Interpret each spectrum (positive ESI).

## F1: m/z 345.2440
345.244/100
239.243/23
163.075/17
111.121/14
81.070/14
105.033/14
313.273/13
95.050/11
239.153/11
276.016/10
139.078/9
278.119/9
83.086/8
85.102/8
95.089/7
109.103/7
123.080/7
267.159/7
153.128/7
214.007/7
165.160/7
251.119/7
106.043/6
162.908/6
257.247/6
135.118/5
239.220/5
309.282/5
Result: Small ions: 135.118 C10H15+, 85.102 C6H13+, 83.086 C6H11+, 81.070 C6H9+. Retention 423 s.

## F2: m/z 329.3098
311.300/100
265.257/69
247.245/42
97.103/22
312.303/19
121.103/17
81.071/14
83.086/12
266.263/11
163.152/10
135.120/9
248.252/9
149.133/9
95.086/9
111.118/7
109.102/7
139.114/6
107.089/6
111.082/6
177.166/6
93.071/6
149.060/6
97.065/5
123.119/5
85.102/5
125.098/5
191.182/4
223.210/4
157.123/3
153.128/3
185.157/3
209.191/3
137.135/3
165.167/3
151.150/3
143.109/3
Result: Neutral losses: H2O to 311.300. Small ions: 109.102 C8H13+, 95.086 C7H11+, 93.071 C7H9+, 83.086 C6H11+, 81.071 C6H9+. Retention 449 s.

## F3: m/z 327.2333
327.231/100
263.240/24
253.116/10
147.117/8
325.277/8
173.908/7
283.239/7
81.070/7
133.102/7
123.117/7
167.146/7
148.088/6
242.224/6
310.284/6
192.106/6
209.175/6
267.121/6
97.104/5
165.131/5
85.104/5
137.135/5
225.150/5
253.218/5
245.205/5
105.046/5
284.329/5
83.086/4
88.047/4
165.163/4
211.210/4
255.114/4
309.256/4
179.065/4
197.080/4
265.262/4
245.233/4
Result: Ion formula probably C22H31O2+. This scan alone may not settle the call. Retention 426 s.

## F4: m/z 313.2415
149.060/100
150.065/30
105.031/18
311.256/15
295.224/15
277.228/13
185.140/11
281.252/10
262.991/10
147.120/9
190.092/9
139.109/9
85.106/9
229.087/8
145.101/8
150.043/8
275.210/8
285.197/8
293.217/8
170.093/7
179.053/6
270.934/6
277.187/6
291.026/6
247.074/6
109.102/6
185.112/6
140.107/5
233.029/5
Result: Small ions: 109.102 C8H13+. Retention 328 s.

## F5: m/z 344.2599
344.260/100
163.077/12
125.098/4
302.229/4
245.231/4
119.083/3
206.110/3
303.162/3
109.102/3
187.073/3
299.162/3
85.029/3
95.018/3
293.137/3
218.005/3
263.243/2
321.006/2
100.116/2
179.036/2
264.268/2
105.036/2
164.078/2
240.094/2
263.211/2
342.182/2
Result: Small ions: 109.102 C8H13+, 85.029 C4H5O2+. Retention 359 s.

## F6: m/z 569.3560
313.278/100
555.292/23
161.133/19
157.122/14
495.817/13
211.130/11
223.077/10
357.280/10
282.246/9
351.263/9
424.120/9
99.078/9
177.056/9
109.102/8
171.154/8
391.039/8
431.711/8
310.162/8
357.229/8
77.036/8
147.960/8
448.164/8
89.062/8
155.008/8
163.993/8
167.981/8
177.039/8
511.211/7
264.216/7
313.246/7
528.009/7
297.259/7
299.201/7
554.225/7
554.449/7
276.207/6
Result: Small ions: 161.133 C12H17+, 109.102 C8H13+. Retention 393 s.

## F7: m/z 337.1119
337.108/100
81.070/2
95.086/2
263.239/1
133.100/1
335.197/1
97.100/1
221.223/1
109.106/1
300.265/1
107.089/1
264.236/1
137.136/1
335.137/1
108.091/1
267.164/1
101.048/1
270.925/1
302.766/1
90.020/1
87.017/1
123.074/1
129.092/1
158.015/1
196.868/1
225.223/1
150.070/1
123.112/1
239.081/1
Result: Small ions: 129.092 C7H13O2+, 97.100 C7H13+, 95.086 C7H11+, 81.070 C6H9+. Retention 401 s.

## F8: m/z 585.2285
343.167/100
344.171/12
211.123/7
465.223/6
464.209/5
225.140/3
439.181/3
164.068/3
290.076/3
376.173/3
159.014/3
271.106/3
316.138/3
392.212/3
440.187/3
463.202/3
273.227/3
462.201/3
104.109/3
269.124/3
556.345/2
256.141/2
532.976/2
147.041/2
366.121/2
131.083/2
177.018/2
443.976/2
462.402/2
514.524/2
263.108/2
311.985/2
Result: Ranked ion formulas (unconfirmed): C26H37N2O13+ 0.09. Retention 233 s.

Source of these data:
Organism or sample type: Homo sapiens
Acquired on: impact
Run details: extract: ethanol-water (9:1); time: day 0; clinical group: healthy; method: C18 reverse phase, ESI positive, Maxis Impact HD; material: feces
Study: Malawi Legume Study
Repository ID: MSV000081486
